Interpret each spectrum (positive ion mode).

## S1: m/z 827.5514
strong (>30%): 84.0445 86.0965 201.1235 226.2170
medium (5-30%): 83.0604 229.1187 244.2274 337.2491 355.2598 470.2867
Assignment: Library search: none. No formula scored well. By mass alone: 86.0965 C5H12N+, 84.0445 C4H6NO+, 83.0604 C4H7N2+. Often a marker: 86.0965 (leucine or isoleucine immonium), 84.0445 (glutamate or glutamine fragment); isomers are possible. tR 382 s.

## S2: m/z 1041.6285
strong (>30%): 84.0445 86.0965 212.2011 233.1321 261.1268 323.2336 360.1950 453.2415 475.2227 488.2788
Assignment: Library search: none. No formula scored well. By mass alone: 86.0965 C5H12N+, 84.0445 C4H6NO+. Often a marker: 86.0965 (leucine or isoleucine immonium), 84.0445 (glutamate or glutamine fragment); isomers are possible. tR 385 s.

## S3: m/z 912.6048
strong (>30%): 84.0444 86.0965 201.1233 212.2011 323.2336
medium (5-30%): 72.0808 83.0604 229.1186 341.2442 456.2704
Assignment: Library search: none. No formula scored well. By mass alone: 86.0965 C5H12N+, 84.0444 C4H6NO+, 83.0604 C4H7N2+, 72.0808 C4H10N+. Often a marker: 86.0965 (leucine or isoleucine immonium), 84.0444 (glutamate or glutamine fragment); isomers are possible. tR 379 s.

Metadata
Sample origin: Bacillus licheniformis
Mass spectrometer: Q Exactive Plus
Preparation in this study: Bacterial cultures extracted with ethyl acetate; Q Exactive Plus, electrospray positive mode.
Extract: ethyl acetate
Method: Q Exactive Plus, positive ESI
Material: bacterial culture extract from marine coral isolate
Study: 18 Bacterial Strains 03092020
